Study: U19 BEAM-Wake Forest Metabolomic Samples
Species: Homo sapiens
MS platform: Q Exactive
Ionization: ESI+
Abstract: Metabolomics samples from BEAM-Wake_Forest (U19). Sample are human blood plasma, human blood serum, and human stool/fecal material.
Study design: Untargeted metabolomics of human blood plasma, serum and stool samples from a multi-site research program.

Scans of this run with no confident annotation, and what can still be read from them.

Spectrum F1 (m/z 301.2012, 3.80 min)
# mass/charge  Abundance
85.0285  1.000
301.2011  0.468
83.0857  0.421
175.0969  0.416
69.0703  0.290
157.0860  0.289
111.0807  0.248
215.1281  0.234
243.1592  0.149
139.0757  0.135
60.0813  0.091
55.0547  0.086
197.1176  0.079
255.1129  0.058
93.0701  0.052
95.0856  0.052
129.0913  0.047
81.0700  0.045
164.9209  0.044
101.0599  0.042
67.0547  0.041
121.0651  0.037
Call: Best ion formula, uncertain: C16H29O5+. This scan alone may not settle the call. Estimated probability 0.72.

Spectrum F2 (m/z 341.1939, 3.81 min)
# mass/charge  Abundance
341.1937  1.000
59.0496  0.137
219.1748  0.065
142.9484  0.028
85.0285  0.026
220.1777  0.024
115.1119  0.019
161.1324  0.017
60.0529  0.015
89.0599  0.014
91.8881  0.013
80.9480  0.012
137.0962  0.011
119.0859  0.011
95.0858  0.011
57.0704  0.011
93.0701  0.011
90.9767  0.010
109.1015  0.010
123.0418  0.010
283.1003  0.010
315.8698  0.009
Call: Fragments: 219.1748 C15H23O+, 85.0285 C4H5O2+, 59.0496 C3H7O+. C16H30NaO6+; most likely C16H30O6 as [M+Na]+. No structure assigned. Estimated probability 0.87.

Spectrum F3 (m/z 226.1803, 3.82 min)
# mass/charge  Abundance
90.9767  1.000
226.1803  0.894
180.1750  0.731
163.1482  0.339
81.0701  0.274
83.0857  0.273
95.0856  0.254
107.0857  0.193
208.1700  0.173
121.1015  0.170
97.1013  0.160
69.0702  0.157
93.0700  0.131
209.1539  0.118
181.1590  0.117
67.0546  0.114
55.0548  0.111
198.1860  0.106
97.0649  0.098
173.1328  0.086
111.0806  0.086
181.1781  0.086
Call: Mass differences fit NH3 to 209.1539, H2O to 208.1700, CH3NO to 181.1590, CH2O2 to 180.1750. Peaks explained: 180.1750 C12H22N+, 163.1482 C12H19+, 81.0701 C6H9+. Best ion formula, uncertain: C13H24NO2+. Estimated probability 0.88.

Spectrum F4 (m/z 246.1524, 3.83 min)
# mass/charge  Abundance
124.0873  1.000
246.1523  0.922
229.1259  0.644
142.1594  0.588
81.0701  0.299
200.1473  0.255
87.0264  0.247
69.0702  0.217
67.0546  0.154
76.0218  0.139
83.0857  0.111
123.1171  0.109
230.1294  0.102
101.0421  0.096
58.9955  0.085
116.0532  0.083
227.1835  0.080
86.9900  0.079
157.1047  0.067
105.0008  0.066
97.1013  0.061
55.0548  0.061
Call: Mass differences fit NH3 to 229.1259, CH2O2 to 200.1473. Main product ions: 229.1259 C12H21O2S+, 142.1594 C9H20N+, 81.0701 C6H9+. Ion formula C12H24NO2S+; adduct and structure open. Likely class: Carboxylic acids and derivatives. Estimated probability 0.99.

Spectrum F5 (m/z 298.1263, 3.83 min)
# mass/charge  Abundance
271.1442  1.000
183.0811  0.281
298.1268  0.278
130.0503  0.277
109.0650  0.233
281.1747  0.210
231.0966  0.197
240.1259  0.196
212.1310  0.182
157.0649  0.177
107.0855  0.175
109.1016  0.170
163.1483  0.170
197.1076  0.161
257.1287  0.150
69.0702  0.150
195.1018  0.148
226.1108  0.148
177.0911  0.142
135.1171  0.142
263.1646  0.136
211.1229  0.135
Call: Best ion formula, uncertain: C18H20NOS+. This scan alone may not settle the call.

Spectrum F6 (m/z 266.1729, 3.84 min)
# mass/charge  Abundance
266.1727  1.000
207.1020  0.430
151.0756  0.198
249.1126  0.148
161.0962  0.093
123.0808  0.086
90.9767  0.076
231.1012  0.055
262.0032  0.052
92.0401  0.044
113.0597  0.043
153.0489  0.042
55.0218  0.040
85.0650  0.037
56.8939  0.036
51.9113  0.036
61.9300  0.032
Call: Ion formula C13H25NNaO3+; adduct and structure open. Another ion of the same compound would help confirm this.

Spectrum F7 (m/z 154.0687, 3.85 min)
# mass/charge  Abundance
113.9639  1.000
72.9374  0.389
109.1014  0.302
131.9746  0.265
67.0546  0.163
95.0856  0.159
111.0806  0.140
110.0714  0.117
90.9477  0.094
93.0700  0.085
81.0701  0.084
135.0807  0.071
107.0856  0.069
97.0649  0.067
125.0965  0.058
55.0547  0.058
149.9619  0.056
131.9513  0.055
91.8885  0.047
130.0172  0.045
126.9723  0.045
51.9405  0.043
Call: Fragments with one fitting formula: 107.0856 C8H11+, 95.0856 C7H11+, 93.0700 C7H9+, 81.0701 C6H9+, 67.0546 C5H7+.

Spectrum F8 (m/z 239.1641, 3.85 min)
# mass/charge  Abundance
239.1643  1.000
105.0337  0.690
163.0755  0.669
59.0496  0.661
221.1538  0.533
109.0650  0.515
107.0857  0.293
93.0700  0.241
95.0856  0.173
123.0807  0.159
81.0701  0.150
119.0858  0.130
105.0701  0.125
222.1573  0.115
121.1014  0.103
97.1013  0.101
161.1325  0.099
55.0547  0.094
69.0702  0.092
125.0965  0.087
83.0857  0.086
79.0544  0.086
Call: Mass differences fit H2O to 221.1538. Ion formula C14H23O3+; adduct and structure open. This scan alone may not settle the call. Estimated probability 0.98.

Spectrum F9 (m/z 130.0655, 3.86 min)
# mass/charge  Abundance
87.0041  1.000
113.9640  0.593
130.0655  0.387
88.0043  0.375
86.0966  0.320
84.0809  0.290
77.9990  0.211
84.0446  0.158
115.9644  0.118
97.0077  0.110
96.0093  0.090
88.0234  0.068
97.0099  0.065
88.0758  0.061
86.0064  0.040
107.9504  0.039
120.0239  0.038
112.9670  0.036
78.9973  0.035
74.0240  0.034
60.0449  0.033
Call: Best ion formula, uncertain: C9H8N+. Possibly formed in the source. Much of the strong signal is not assigned to this ion.

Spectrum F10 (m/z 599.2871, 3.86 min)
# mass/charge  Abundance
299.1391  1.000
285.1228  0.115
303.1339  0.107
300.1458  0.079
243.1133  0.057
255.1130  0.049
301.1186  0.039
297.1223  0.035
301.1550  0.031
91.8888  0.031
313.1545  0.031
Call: Fragments: 303.1339 C16H19N2O4+, 299.1391 C17H19N2O3+, 243.1133 C14H15N2O2+. Tentatively C=CC1=C(C)C(=Cc2[nH]c(Cc3[nH]c(C=C4NC(=O)C(C)=C4C=C)c(C)c3CCC(=O)O)c(CCC(=O)OC)c2C)NC1=O or a related isomer (C34H38N4O6, [M+H]+). Likely class: Tetrapyrroles and derivatives. Estimated probability 0.51.
Chance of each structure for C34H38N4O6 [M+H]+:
- 0.07 C=CC1=C(C)C(=Cc2[nH]c(Cc3[nH]c(C=C4NC(=O)C(C)=C4C=C)c(C)c3CCC(=O)O)c(CCC(=O)OC)c2C)NC1=O
- 0.04 C=CC1=C(C)C(=O)NC1=Cc1[nH]c(Cc2[nH]c(C=C3NC(=O)C(C)=C3C=C)c(C)c2CCC(=O)OC)c(CCC(=O)O)c1C
- 0.89 none of these

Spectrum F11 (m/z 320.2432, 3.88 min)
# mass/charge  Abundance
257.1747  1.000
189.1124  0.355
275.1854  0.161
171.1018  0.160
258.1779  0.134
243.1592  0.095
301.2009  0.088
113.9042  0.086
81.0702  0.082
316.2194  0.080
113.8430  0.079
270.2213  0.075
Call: Mass differences fit C2H7N to 275.1854. C16H34NO5+; most likely C16H30O5 as [M+NH4]+. No structure assigned. Estimated probability 0.86.

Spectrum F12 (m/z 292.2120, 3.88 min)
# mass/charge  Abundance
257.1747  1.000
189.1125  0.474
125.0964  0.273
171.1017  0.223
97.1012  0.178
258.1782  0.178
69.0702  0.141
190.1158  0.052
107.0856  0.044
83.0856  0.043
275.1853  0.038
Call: Mass differences fit H2O + NH3 to 257.1747. [M+NH4]+ of C14H26O5; best candidate, uncertain: neopentyl glycol azelate, CC(C)(CO)COC(=O)CCCCCCCC(=O)O. Likely class: Hydroxy acids and derivatives. Estimated probability 0.54.
Chance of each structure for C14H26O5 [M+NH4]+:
- 0.54 neopentyl glycol azelate, CC(C)(CO)COC(=O)CCCCCCCC(=O)O
- 0.04 9-(5-hydroxypentoxy)-9-oxononanoic acid, O=C(O)CCCCCCCC(=O)OCCCCCO
- 0.42 none of these

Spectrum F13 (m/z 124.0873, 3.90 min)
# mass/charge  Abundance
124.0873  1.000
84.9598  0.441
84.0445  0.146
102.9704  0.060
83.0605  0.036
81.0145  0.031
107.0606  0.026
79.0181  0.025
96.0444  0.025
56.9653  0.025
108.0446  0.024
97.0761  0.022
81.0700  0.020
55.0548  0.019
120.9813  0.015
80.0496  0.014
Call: Best ion formula, uncertain: C6H10N3+. The call may need more than this one scan.

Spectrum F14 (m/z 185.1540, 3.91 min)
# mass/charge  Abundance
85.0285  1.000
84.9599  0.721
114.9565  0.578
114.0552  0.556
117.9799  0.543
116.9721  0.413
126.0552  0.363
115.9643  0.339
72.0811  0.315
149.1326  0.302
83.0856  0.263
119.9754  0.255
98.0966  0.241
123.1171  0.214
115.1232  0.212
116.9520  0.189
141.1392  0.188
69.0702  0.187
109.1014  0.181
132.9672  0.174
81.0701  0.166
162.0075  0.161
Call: Mass differences fit 2 H2O to 149.1326. Ion formula C11H21O2+; adduct and structure open. This scan alone may not settle the call. Much of the strong signal is not assigned to this ion.

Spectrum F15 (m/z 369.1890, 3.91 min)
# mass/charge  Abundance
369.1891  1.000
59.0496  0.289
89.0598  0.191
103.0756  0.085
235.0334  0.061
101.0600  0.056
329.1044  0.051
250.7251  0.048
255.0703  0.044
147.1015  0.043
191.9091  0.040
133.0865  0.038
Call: Best ion formula, uncertain: C17H30NaO7+. Another ion of the same compound would help confirm this. Estimated probability 0.75.

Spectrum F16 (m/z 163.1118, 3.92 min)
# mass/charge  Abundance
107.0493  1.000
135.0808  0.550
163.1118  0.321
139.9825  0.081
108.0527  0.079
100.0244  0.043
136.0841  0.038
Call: Mass differences fit C2H4 to 135.0808, C4H8 to 107.0493. Ion formula C11H15O+; adduct and structure open. This scan alone may not settle the call. Estimated probability 0.93.

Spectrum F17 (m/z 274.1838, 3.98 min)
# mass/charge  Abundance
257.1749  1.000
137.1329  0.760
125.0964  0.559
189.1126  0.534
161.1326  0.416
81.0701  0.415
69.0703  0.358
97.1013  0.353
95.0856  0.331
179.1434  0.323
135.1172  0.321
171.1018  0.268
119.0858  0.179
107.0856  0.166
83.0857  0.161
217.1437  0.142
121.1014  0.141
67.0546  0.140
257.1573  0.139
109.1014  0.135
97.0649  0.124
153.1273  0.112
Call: Mass differences fit NH3 to 257.1573. Ion formula C14H28NO2S+; adduct and structure open. This scan alone may not settle the call. Estimated probability 0.91.

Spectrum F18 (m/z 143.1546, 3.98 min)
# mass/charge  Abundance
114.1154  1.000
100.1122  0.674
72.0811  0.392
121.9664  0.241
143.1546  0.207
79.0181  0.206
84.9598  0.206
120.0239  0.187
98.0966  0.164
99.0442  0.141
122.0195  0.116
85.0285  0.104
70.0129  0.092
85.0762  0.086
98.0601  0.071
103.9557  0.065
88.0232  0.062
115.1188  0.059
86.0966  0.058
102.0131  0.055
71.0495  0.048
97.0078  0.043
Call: Mass differences fit C2H7N to 98.0966. Fragments: 100.1122 C6H14N+, 98.0966 C6H12N+, 72.0811 C4H10N+. C8H19N2+; most likely C8H18N2 as [M+H]+. No structure assigned. Estimated probability 0.84.

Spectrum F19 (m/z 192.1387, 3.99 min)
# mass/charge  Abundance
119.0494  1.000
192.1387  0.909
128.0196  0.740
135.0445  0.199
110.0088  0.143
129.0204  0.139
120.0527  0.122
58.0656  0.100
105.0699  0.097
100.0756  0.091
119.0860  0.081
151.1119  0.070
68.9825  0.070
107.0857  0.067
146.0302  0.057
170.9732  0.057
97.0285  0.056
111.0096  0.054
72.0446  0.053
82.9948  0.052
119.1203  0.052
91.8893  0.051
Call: Assigned ions: 119.0494 C8H7O+, 105.0699 C8H9+, 100.0756 C5H10NO+, 58.0656 C3H8N+. Best ion formula, uncertain: C12H18NO+.

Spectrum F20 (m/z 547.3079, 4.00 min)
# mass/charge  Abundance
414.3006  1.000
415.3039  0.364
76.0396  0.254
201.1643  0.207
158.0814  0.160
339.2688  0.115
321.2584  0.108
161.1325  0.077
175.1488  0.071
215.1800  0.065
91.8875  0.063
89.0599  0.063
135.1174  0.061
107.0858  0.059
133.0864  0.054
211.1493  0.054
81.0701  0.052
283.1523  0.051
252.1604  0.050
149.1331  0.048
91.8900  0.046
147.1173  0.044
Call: Main product ions: 201.1643 C15H21+, 158.0814 C7H12NO3+, 76.0396 C2H6NO2+. Best ion formula, uncertain: C26H47N2O8S+.

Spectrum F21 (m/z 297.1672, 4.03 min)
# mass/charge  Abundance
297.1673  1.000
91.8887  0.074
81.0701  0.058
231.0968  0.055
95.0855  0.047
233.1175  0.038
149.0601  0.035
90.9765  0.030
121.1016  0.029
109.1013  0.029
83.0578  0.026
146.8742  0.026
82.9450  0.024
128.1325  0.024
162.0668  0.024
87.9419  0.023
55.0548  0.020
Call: Best ion formula, uncertain: C14H26NaO5+. The call may need more than this one scan.

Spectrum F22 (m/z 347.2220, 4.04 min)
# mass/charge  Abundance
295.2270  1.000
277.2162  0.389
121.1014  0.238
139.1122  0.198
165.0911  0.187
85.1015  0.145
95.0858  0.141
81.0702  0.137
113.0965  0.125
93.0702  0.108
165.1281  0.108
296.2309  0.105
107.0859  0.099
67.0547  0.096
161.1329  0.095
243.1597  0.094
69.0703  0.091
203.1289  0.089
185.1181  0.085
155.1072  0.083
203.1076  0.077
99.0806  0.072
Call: Peaks explained: 277.2162 C18H29O2+, 165.0911 C10H13O2+, 139.1122 C9H15O+, 121.1014 C9H13+, 95.0858 C7H11+, 85.1015 C6H13+. Ion formula C21H31O4+; adduct and structure open. Estimated probability 0.98.
